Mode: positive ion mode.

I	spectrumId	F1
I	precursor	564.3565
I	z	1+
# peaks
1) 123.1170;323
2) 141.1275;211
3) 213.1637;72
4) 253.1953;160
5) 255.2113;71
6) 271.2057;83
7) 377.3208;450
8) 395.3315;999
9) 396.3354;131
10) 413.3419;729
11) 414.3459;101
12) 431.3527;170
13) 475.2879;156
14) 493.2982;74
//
Ion C28H54NO8S+, likely [M+NH4]+ of C28H50O8S; structure open. tR 301 s.

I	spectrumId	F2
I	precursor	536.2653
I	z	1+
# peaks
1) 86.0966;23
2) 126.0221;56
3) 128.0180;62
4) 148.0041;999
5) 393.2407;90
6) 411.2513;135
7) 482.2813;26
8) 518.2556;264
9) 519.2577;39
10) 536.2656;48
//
Tentatively CC(CCC(=O)NCCS(=O)(=O)O)C1CCC2C3C(O)CC4CC(O)CCC4(C)C3CC(=O)C12C or a related isomer (C26H43NO7S, [M+Na]+). Likely class: Steroids and steroid derivatives. tR 236 s.
Peak formulas, by exact mass: 126.0221 C2H8NO3S+; 148.0041 C2H7NNaO3S+; 411.2513 C24H36NaO4+; 518.2556 C26H41NNaO6S+ (loss of H2O); 536.2656 C26H43NNaO7S+ precursor

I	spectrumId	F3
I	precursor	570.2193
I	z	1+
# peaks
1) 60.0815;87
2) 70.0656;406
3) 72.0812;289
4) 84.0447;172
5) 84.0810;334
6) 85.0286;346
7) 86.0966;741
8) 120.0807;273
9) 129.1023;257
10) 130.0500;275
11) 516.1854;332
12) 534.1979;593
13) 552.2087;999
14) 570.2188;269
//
Formula candidates: C27H32N5O9+ (score 0.25, explains 95%). Precursor loses H2O to 552.2087, 2 H2O to 534.1979. Fragments with one fitting formula: 130.0500 C5H8NO3+, 129.1023 C6H13N2O+, 120.0807 C8H10N+, 86.0966 C5H12N+, 85.0286 C4H5O2+, 84.0810 C5H10N+, 84.0447 C4H6NO+, 72.0812 C4H10N+, 70.0656 C4H8N+, 60.0815 C3H10N+. Commonly read as 120.0807 (phenylalanine immonium), 85.0286 (the acylcarnitine marker), 84.0810 (lysine or pipecolate immonium), though other structures fit. tR 231 s.

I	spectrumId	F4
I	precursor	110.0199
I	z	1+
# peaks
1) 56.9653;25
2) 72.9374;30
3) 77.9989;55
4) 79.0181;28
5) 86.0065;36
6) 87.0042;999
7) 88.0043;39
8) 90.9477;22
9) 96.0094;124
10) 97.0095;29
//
Reads as magnesium adduct ion (MgC2H4N3O+). This scan alone may not settle the call. tR 268 s.

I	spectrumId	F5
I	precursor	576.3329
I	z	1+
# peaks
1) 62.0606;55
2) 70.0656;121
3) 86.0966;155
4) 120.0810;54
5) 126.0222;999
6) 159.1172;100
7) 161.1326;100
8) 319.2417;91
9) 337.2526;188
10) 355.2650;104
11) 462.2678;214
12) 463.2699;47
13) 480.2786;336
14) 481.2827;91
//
Formula candidates: C32H50NO6S+ (score 0.15, explains 97%). Fragments with one fitting formula: 161.1326 C12H17+, 159.1172 C12H15+, 120.0810 C8H10N+, 86.0966 C5H12N+, 70.0656 C4H8N+, 62.0606 C2H8NO+. Commonly read as 86.0966 (leucine or isoleucine immonium), though other structures fit. tR 228 s.

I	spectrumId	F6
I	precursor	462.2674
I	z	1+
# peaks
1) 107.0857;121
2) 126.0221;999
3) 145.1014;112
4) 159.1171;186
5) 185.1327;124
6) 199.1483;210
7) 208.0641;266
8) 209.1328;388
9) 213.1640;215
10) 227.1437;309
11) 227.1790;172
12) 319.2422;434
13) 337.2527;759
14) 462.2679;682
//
Ion formula probably C26H40NO4S+. tR 251 s.
Peak formulas, by exact mass: 107.0857 C8H11+; 126.0221 C2H8NO3S+; 145.1014 C11H13+; 159.1171 C12H15+; 185.1327 C14H17+; 199.1483 C15H19+; 208.0641 C7H14NO4S+; 209.1328 C16H17+; 213.1640 C16H21+; 227.1437 C16H19O+; 227.1790 C17H23+; 319.2422 C24H31+; 337.2527 C24H33O+; 462.2679 C26H40NO4S+ precursor

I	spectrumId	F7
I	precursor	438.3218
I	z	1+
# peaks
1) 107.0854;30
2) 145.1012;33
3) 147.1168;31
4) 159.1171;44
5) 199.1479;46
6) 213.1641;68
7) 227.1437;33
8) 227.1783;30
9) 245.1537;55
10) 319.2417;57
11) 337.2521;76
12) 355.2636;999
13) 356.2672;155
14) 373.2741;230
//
Ion formula probably C25H44NO5+. tR 300 s.
Peak formulas, by exact mass: 159.1171 C12H15+; 199.1479 C15H19+; 213.1641 C16H21+; 319.2417 C24H31+; 337.2521 C24H33O+; 355.2636 C24H35O2+ (loss of CH9NO3); 373.2741 C24H37O3+ (loss of CH7NO2)

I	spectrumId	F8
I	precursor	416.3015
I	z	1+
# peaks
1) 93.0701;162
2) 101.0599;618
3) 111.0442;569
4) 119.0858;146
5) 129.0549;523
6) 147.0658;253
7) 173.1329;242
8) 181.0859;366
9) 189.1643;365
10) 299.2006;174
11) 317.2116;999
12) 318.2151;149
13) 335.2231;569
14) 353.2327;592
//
Ion C22H42NO6+, likely [M+NH4]+ of C22H38O6; structure open. tR 233 s.
Peak formulas, by exact mass: 93.0701 C7H9+; 101.0599 C5H9O2+; 111.0442 C6H7O2+; 119.0858 C9H11+; 129.0549 C6H9O3+; 147.0658 C6H11O4+; 173.1329 C13H17+; 181.0859 C10H13O3+; 189.1643 C14H21+; 299.2006 C20H27O2+; 317.2116 C20H29O3+ (loss of C2H13NO3); 335.2231 C20H31O4+ (loss of C2H11NO2); 353.2327 C20H33O5+ (loss of C2H9NO)

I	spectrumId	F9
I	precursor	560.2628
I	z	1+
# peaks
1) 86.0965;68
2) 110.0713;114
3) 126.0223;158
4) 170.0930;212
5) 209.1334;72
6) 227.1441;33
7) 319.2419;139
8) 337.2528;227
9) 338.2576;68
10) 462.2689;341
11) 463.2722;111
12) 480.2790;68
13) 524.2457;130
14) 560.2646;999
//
Fragments with one fitting formula: 110.0713 C5H8N3+, 86.0965 C5H12N+. Commonly read as 110.0713 (histidine immonium), 86.0965 (leucine or isoleucine immonium), though other structures fit. tR 253 s.

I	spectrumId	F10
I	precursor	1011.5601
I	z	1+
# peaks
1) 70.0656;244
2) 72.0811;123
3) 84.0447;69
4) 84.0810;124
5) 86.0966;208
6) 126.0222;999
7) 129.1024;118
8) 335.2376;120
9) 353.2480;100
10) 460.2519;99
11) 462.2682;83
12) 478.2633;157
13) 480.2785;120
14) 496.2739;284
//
Fragments with one fitting formula: 129.1024 C6H13N2O+, 86.0966 C5H12N+, 84.0810 C5H10N+, 84.0447 C4H6NO+, 72.0811 C4H10N+, 70.0656 C4H8N+. Commonly read as 86.0966 (leucine or isoleucine immonium), 70.0656 (proline immonium), though other structures fit. tR 235 s.

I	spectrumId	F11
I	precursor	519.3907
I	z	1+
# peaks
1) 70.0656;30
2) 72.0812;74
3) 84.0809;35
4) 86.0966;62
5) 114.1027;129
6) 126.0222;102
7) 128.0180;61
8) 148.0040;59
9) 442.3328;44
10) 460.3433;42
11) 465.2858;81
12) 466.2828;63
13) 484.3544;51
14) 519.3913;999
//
Ion formula probably C29H51N4O4+. tR 238 s.
Peak formulas, by exact mass: 70.0656 C4H8N+; 72.0812 C4H10N+; 84.0809 C5H10N+; 86.0966 C5H12N+; 114.1027 C5H12N3+; 442.3328 C28H44NO3+ (loss of CH7N3O); 460.3433 C28H46NO4+ (loss of CH5N3); 484.3544 C29H46N3O3+ (loss of H2O + NH3); 519.3913 C29H51N4O4+ precursor

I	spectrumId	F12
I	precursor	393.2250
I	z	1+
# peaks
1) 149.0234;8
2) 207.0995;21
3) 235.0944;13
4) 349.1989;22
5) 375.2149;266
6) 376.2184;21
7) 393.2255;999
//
[M+Na]+ of C20H34O6; best candidate, uncertain: 6-keto-PGF1a, CCCCCC(O)C=CC1C(O)CC(O)C1CC(=O)CCCCC(=O)O. tR 252 s.
Peak formulas, by exact mass: 207.0995 C10H16NaO3+; 235.0944 C11H16NaO4+; 349.1989 C18H30NaO5+ (loss of C2H4O); 375.2149 C20H32NaO5+ (loss of H2O); 393.2255 C20H34NaO6+ precursor
Ranked candidates for C20H34O6 [M+Na]+: 6-keto-PGF1a, CCCCCC(O)C=CC1C(O)CC(O)C1CC(=O)CCCCC(=O)O (0.64); TXB2, CCCCCC(O)C=CC1OC(O)CC(O)C1CC=CCCCC(=O)O (0.12); 19R-Hydroxy-PGE1, CC(O)CCCC(O)C=CC1C(O)CC(=O)C1CCCCCCC(=O)O (0.06); not listed (0.18)

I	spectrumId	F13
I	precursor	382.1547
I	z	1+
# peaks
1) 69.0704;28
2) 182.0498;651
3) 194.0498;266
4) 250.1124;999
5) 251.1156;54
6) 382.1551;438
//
Likely CSc1nc(NCC=C(C)C)c2ncn(C3OC(CO)C(O)C3O)c2n1 (C16H23N5O4S, [M+H]+). Likely class: Purine nucleosides. tR 256 s.
Peak formulas, by exact mass: 182.0498 C6H8N5S+; 194.0498 C7H8N5S+; 250.1124 C11H16N5S+; 382.1551 C16H24N5O4S+ precursor
Ranked candidates for C16H23N5O4S [M+H]+: CSc1nc(NCC=C(C)C)c2ncn(C3OC(CO)C(O)C3O)c2n1 (0.78); not listed (0.22)

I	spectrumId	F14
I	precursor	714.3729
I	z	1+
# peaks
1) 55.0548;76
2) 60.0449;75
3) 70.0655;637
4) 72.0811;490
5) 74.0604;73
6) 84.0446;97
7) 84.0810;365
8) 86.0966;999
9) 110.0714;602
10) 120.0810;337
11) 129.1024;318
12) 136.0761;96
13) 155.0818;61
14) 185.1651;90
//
Fragments with one fitting formula: 155.0818 C7H11N2O2+, 136.0761 C8H10NO+, 129.1024 C6H13N2O+, 120.0810 C8H10N+, 110.0714 C5H8N3+, 86.0966 C5H12N+, 84.0810 C5H10N+, 84.0446 C4H6NO+, 74.0604 C3H8NO+, 72.0811 C4H10N+, 70.0655 C4H8N+, 60.0449 C2H6NO+, 55.0548 C4H7+. Commonly read as 120.0810 (phenylalanine immonium), 110.0714 (histidine immonium), 86.0966 (leucine or isoleucine immonium), though other structures fit. tR 262 s.

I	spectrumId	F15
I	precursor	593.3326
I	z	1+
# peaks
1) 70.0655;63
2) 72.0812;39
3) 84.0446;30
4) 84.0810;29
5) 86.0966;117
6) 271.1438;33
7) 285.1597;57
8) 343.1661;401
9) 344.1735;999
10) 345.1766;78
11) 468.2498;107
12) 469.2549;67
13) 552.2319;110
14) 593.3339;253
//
Ion C33H45N4O6+, likely [M+H]+ of C33H44N4O6; structure open. Likely class: Tetrapyrroles and derivatives. tR 232 s.
Peak formulas, by exact mass: 70.0655 C4H8N+; 86.0966 C5H12N+; 285.1597 C17H21N2O2+; 343.1661 C19H23N2O4+; 344.1735 C19H24N2O4+•; 468.2498 C26H34N3O5+; 593.3339 C33H45N4O6+ precursor
Ranked candidates for C33H44N4O6 [M+H]+: CCC1=C(C)C(Cc2[nH]c(C=C3N=C(CC4NC(=O)C(C)C4CC)C(C)=C3CCC(=O)O)c(CCC(=O)O)c2C)NC1=O (in silico) (0.16); not listed (0.84)

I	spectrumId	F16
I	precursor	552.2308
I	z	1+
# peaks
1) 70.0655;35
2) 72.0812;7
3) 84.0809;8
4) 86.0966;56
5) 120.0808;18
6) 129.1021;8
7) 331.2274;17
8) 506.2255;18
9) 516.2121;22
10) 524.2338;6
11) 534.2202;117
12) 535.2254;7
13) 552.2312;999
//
Formula candidates: C23H38NO14+ (score 0.73, explains 86%). Assuming C23H38NO14+: fragments: 534.2202 C23H36NO13+, 524.2338 C22H38NO13+, 506.2255 C22H36NO12+, 331.2274 C21H31O3+, 120.0808 C8H10N+, 86.0966 C5H12N+, 84.0809 C5H10N+, 72.0812 C4H10N+, 70.0655 C4H8N+. Precursor loses H2O to 534.2202, CH2O2 to 506.2255. tR 235 s.

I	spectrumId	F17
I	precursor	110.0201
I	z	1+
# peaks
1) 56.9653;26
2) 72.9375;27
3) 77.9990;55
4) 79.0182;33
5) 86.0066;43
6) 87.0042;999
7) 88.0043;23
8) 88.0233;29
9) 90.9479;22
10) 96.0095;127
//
Reads as magnesium adduct ion (MgC2H4N3O+). tR 234 s.

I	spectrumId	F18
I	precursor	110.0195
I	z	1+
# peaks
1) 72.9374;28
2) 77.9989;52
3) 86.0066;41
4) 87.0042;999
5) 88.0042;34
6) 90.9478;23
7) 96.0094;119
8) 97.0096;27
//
Reads as magnesium adduct ion (MgC2H4N3O+). This scan alone may not settle the call. tR 302 s.

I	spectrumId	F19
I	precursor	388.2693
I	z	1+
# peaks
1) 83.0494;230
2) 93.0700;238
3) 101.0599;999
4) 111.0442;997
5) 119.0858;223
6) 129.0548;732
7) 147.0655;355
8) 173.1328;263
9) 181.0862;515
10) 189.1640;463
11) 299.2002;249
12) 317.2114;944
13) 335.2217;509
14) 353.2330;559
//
[M+NH4]+ of C20H34O6; best candidate, uncertain: 6-keto-PGF1a, CCCCCC(O)C=CC1C(O)CC(O)C1CC(=O)CCCCC(=O)O. tR 234 s.
Peak formulas, by exact mass: 83.0494 C5H7O+; 93.0700 C7H9+; 101.0599 C5H9O2+; 111.0442 C6H7O2+; 119.0858 C9H11+; 129.0548 C6H9O3+; 147.0655 C6H11O4+; 173.1328 C13H17+; 181.0862 C10H13O3+; 189.1640 C14H21+; 299.2002 C20H27O2+ (loss of H11NO4); 317.2114 C20H29O3+ (loss of H9NO3); 335.2217 C20H31O4+ (loss of 2 H2O + NH3); 353.2330 C20H33O5+ (loss of H2O + NH3)
Ranked candidates for C20H34O6 [M+NH4]+: 6-keto-PGF1a, CCCCCC(O)C=CC1C(O)CC(O)C1CC(=O)CCCCC(=O)O (0.60); CCCCCC(O)C=CC1C(O)CC2OC(C(O)CCCC(=O)O)CC21 (0.05); CCCCCC=CCC(O)C=CC(O)C1CC(O)C(CCCC(=O)O)O1 (0.04); not listed (0.31)

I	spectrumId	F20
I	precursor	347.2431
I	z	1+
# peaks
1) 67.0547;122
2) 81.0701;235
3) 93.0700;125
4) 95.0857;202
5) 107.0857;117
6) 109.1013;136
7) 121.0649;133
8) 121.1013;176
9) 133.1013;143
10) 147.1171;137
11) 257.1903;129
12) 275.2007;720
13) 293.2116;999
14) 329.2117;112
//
Ion C18H35O6+, likely [M+H]+ of C18H34O6; structure open. Likely class: Fatty Acyls. tR 257 s.
Peak formulas, by exact mass: 67.0547 C5H7+; 81.0701 C6H9+; 93.0700 C7H9+; 95.0857 C7H11+; 107.0857 C8H11+; 109.1013 C8H13+; 121.0649 C8H9O+; 121.1013 C9H13+; 133.1013 C10H13+; 147.1171 C11H15+; 257.1903 C18H25O+ (loss of H10O5); 275.2007 C18H27O2+ (loss of H8O4); 293.2116 C18H29O3+ (loss of 3 H2O)
Ranked candidates for C18H34O6 [M+H]+: Phloionic acid, O=C(O)CCCCCCCC(O)C(O)CCCCCCCC(=O)O (0.30); not listed (0.70)

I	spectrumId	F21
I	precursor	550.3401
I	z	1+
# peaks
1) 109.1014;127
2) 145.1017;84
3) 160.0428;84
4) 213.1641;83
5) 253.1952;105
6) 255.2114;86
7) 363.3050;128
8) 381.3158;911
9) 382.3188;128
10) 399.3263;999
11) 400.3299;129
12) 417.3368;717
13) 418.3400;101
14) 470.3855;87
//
Ion C27H52NO8S+, likely [M+NH4]+ of C27H48O8S; structure open. tR 285 s.

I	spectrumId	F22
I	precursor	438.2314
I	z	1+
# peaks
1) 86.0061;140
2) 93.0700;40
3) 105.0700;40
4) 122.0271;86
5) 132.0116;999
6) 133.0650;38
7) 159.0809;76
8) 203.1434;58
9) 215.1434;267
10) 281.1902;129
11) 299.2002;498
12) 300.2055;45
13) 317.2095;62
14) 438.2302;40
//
Ion C23H36NO5S+, likely [M+H]+ of C23H35NO5S; structure open. tR 245 s.
Peak formulas, by exact mass: 86.0061 C3H4NS+; 93.0700 C7H9+; 105.0700 C8H9+; 122.0271 C3H8NO2S+; 132.0116 C4H6NO2S+; 159.0809 C11H11O+; 203.1434 C14H19O+; 215.1434 C15H19O+; 281.1902 C20H25O+; 299.2002 C20H27O2+; 438.2302 C23H36NO5S+ precursor

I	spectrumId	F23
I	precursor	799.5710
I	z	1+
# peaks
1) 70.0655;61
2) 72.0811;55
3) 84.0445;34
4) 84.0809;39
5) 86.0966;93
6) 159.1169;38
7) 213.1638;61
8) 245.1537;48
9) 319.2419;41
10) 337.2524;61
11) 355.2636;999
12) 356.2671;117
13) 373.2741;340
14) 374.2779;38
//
Ion formula probably C48H79O9+. This ion alone may not settle the call. tR 297 s.
Peak formulas, by exact mass: 213.1638 C16H21+; 245.1537 C16H21O2+; 319.2419 C24H31+; 337.2524 C24H33O+; 355.2636 C24H35O2+; 373.2741 C24H37O3+

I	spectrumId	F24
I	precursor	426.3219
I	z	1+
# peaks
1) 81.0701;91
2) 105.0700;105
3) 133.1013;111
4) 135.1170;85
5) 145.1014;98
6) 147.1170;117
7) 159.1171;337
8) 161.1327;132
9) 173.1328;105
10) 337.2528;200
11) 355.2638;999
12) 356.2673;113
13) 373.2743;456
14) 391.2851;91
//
Likely Muricholic acid, CC(CCC(=O)O)C1CCC2C3C(O)C(O)C4CC(O)CCC4(C)C3CCC12C (C24H40O5, [M+NH4]+). Likely class: Steroids and steroid derivatives. tR 280 s.
Peak formulas, by exact mass: 81.0701 C6H9+; 105.0700 C8H9+; 133.1013 C10H13+; 135.1170 C10H15+; 145.1014 C11H13+; 147.1170 C11H15+; 159.1171 C12H15+; 161.1327 C12H17+; 173.1328 C13H17+; 337.2528 C24H33O+ (loss of H11NO4); 355.2638 C24H35O2+ (loss of H9NO3); 373.2743 C24H37O3+ (loss of 2 H2O + NH3); 391.2851 C24H39O4+ (loss of H2O + NH3)
Ranked candidates for C24H40O5 [M+NH4]+: Muricholic acid, CC(CCC(=O)O)C1CCC2C3C(O)C(O)C4CC(O)CCC4(C)C3CCC12C (0.73); CC(CCC(=O)O)C1CCC2C3C(O)CC4CC(O)CCC4(C)C3C(O)CC12C (0.05); not listed (0.22)

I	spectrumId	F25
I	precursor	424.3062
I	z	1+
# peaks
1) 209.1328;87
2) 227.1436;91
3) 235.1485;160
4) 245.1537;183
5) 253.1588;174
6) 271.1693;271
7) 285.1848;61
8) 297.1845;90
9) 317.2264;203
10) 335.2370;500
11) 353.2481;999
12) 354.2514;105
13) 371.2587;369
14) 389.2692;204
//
[M+NH4]+ of C24H38O5; best candidate, uncertain: 7-Ketodeoxycholic acid, CC(CCC(=O)O)C1CCC2C3C(=O)CC4CC(O)CCC4(C)C3CC(O)C12C. Likely class: Steroids and steroid derivatives. tR 277 s.
Peak formulas, by exact mass: 209.1328 C16H17+; 227.1436 C16H19O+; 335.2370 C24H31O+ (loss of H11NO4); 353.2481 C24H33O2+ (loss of H9NO3); 371.2587 C24H35O3+ (loss of 2 H2O + NH3); 389.2692 C24H37O4+ (loss of H2O + NH3)
Ranked candidates for C24H38O5 [M+NH4]+: 7-Ketodeoxycholic acid, CC(CCC(=O)O)C1CCC2C3C(=O)CC4CC(O)CCC4(C)C3CC(O)C12C (0.67); not listed (0.33)

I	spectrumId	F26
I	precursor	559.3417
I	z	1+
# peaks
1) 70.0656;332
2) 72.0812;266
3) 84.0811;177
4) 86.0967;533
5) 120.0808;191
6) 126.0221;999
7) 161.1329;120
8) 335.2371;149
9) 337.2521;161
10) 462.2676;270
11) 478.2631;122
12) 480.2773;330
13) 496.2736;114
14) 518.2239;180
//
Ion formula probably C28H51N2O7S+. tR 229 s.
Peak formulas, by exact mass: 70.0656 C4H8N+; 72.0812 C4H10N+; 84.0811 C5H10N+; 86.0967 C5H12N+; 120.0808 C8H10N+; 126.0221 C2H8NO3S+; 161.1329 C12H17+; 335.2371 C16H35N2O3S+; 337.2521 C16H37N2O3S+; 462.2676 C26H40NO4S+ (loss of C2H11NO3); 478.2631 C26H40NO5S+ (loss of C2H11NO2); 480.2773 C26H42NO5S+ (loss of C2H9NO2); 496.2736 C26H42NO6S+ (loss of C2H9NO)
Ranked candidates for C28H47NO7S [M+NH4]+: CC(CCC(=O)NCCS(=O)(=O)O)C1CCC2C3C(=O)CC4CC(OCCO)CCC4(C)C3CCC12C (in silico) (0.11); not listed (0.89)

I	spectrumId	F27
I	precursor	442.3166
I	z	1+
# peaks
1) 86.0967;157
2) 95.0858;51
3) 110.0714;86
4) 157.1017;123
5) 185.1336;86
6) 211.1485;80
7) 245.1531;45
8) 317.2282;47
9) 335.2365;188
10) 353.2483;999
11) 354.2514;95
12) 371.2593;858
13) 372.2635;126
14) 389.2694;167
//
[M+NH4]+ of C24H40O6; best candidate, uncertain: CC(CCC(=O)O)C1CCC2C3C(O)C(O)C4CC(O)CCC4(C)C3CC(O)C12C. tR 238 s.
Peak formulas, by exact mass: 95.0858 C7H11+; 157.1017 C12H13+; 185.1336 C14H17+; 211.1485 C16H19+; 353.2483 C24H33O2+ (loss of H11NO4); 371.2593 C24H35O3+ (loss of H9NO3); 389.2694 C24H37O4+ (loss of 2 H2O + NH3)
Ranked candidates for C24H40O6 [M+NH4]+: CC(CCC(=O)O)C1CCC2C3C(O)C(O)C4CC(O)CCC4(C)C3CC(O)C12C (0.65); CC(CCC(=O)O)C1CCC2C3C(O)CC4(O)CC(O)CCC4(C)C3CC(O)C12C (0.04); 2b-Hydroxycholate, CC(CCC(=O)O)C1CCC2C3C(O)CC4CC(O)C(O)CC4(C)C3CC(O)C12C (0.03); not listed (0.28)

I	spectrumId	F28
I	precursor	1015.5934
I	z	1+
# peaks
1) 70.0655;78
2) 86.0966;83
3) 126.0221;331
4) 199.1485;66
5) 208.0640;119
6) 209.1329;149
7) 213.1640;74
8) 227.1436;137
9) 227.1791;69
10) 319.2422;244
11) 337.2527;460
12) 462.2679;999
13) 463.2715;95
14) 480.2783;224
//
Fragments with one fitting formula: 86.0966 C5H12N+, 70.0655 C4H8N+. tR 248 s.

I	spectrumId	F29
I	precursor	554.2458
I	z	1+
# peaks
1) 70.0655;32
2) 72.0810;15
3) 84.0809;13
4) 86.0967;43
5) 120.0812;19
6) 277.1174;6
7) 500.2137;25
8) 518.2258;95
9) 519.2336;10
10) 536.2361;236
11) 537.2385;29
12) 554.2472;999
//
Formula candidates: C23H40NO14+ (score 0.84, explains 88%). The first would be C23H39NO14 as [M+H]+. Assuming C23H40NO14+: fragments: 536.2361 C23H38NO13+, 518.2258 C23H36NO12+, 500.2137 C23H34NO11+, 120.0812 C8H10N+, 86.0967 C5H12N+, 84.0809 C5H10N+, 72.0810 C4H10N+, 70.0655 C4H8N+. Precursor loses H2O to 536.2361, 2 H2O to 518.2258, 3 H2O to 500.2137. tR 225 s.
